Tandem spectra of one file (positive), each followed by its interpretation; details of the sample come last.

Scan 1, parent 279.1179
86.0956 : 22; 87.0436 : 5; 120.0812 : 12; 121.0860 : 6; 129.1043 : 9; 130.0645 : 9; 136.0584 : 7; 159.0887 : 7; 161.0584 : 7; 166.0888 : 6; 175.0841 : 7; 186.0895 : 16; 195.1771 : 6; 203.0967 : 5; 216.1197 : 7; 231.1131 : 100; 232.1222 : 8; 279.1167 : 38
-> Precursor loses CH4S to 231.1131. Fragments with one fitting formula: 120.0812 C8H10N+, 87.0436 C4H7O2+, 86.0956 C5H12N+. Possible markers: 86.0956 (leucine or isoleucine immonium). Observed at 3.2 min.

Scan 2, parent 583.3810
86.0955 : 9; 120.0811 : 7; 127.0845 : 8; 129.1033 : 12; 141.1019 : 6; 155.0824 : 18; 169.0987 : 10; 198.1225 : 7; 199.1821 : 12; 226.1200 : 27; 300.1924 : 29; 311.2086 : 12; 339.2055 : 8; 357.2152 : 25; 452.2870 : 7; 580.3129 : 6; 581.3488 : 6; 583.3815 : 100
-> Fragments with one fitting formula: 120.0811 C8H10N+, 86.0955 C5H12N+. Possible markers: 120.0811 (phenylalanine immonium), 86.0955 (leucine or isoleucine immonium). Observed at 3.2 min.

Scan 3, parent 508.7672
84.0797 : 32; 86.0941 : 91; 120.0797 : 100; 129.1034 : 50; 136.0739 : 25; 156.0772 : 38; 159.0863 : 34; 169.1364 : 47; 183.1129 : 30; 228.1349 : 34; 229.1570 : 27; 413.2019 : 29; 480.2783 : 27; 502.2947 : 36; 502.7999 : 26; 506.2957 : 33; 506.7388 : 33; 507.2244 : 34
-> Fragments with one fitting formula: 120.0797 C8H10N+, 84.0797 C5H10N+. Possible markers: 120.0797 (phenylalanine immonium), 84.0797 (lysine or pipecolate immonium). Observed at 3.3 min.

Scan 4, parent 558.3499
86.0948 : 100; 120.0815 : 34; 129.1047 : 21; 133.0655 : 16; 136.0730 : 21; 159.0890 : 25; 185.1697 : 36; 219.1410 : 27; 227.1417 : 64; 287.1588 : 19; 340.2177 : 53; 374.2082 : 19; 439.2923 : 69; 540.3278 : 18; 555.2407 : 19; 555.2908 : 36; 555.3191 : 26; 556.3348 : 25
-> Fragments with one fitting formula: 120.0815 C8H10N+. Possible markers: 120.0815 (phenylalanine immonium). Observed at 3.6 min.

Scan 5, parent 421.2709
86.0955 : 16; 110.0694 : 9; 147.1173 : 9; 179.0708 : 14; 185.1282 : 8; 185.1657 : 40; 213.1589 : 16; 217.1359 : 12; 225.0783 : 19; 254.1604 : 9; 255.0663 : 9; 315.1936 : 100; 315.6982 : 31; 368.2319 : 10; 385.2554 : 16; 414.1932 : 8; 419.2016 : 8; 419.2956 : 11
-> Best ion formula, uncertain: C23H37N2O5+. Observed at 3.7 min.
Peak assignments: 315.1936 C20H27O3+; 225.0783 C14H11NO2+•; 213.1589 C11H21N2O2+; 185.1657 C10H21N2O+; 185.1282 C9H17N2O2+; 179.0708 C10H11O3+; 147.1173 C11H15+; 86.0955 C5H12N+

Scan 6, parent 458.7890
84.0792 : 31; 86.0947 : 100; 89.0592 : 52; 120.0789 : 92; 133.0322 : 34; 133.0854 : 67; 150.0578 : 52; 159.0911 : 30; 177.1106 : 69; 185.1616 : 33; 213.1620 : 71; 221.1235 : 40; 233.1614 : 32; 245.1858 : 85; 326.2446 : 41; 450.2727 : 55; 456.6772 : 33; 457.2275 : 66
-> Fragments with one fitting formula: 159.0911 C10H11N2+, 89.0592 C4H9O2+. Possible markers: 159.0911 (tryptophan immonium), 89.0592 (polyethylene glycol unit). Observed at 3.7 min.

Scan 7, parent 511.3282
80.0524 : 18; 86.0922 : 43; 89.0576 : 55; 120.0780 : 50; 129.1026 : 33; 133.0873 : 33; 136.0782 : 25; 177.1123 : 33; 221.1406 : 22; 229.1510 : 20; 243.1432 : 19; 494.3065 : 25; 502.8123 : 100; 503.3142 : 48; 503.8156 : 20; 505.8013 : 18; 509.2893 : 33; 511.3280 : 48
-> Fragments with one fitting formula: 129.1026 C6H13N2O+. Observed at 3.8 min.

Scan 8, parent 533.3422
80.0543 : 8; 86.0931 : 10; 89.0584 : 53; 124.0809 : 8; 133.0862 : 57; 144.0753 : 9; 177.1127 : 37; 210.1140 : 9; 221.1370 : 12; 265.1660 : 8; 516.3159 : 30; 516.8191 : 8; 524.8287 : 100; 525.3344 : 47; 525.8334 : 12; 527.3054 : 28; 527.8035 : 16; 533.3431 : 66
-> Precursor loses NH3 to 516.3159. Fragments with one fitting formula: 133.0862 C6H13O3+. Possible markers: 133.0862 (polyethylene glycol unit). Observed at 3.9 min.

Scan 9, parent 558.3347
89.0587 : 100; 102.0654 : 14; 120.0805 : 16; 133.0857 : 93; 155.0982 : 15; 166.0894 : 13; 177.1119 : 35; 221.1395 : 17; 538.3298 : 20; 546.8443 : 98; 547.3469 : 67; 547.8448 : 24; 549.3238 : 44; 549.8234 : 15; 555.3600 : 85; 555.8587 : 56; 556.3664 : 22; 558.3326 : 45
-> Fragments with one fitting formula: 120.0805 C8H10N+, 102.0654 C3H8N3O+, 89.0587 C4H9O2+. Possible markers: 120.0805 (phenylalanine immonium), 89.0587 (polyethylene glycol unit). Observed at 3.9 min.

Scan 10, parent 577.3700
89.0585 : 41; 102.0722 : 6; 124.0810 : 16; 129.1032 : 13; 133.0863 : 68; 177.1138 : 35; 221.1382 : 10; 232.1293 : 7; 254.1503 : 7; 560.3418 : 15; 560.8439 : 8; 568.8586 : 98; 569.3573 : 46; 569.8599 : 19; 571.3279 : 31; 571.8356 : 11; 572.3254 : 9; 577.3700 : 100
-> Precursor loses NH3 to 560.3418. Fragments with one fitting formula: 133.0863 C6H13O3+. Possible markers: 133.0863 (polyethylene glycol unit). Observed at 4.0 min.

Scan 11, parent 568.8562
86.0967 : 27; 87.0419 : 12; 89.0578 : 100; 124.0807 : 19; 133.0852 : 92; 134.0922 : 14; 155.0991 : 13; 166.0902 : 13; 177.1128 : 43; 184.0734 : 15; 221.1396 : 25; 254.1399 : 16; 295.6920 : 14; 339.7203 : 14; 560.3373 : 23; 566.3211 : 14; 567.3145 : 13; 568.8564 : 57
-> Fragments with one fitting formula: 86.0967 C5H12N+. Observed at 4.0 min.

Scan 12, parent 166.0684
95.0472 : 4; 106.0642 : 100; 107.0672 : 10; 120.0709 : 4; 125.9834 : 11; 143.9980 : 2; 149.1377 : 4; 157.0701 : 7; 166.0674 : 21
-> Formula candidates: C9H12NS+, score 0.40. Fragments with one fitting formula: 106.0642 C7H8N+. Observed at 4.9 min.

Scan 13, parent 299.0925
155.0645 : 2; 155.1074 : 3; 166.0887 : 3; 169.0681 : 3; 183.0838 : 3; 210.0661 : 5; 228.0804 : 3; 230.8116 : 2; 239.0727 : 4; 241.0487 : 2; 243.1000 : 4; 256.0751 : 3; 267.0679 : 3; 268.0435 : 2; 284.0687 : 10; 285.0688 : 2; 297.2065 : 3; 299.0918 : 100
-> Composition C17H15O5+; not identified further. Observed at 5.1 min.

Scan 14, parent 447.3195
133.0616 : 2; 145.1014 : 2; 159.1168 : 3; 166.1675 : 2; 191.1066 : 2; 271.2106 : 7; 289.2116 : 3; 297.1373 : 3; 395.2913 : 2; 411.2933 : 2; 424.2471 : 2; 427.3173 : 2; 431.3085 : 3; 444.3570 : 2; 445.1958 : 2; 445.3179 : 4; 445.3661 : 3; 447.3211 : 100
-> Best ion formula, uncertain: C24H44N2NaO4+. This ion alone may not settle the call. Observed at 6.1 min.

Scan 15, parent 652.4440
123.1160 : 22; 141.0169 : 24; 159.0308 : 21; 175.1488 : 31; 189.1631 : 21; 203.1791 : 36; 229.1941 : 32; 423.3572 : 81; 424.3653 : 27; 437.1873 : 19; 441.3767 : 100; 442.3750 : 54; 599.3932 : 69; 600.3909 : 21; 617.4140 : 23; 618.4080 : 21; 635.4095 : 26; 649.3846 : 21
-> Best ion formula, uncertain: C36H62NO9+. Observed at 6.4 min.

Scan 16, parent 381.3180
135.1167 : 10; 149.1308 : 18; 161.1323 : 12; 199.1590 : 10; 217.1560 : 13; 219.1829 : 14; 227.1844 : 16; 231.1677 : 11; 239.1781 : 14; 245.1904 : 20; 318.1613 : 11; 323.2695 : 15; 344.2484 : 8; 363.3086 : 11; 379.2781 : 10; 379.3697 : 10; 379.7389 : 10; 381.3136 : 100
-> Best ion formula, uncertain: C27H41O+. A better scan would help confirm this. Observed at 8.9 min.

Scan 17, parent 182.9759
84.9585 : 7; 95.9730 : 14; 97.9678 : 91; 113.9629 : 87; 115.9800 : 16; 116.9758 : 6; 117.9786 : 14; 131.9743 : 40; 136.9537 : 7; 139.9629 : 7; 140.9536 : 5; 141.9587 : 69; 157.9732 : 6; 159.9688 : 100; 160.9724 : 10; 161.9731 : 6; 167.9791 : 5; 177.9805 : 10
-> Reads as inorganic or metal-containing ion. Observed at 15.0 min.

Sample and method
Sample origin: Mus musculus
Instrument: maXis
Strain: C57Bl/6
Antibiotics: none
Method: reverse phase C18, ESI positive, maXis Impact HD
Material: feces
Health: no IgA
Genotype: Iga knockout
Time: 11 months
Treatment: normal chow diet
Extract: ethanol-water (9:1)
Data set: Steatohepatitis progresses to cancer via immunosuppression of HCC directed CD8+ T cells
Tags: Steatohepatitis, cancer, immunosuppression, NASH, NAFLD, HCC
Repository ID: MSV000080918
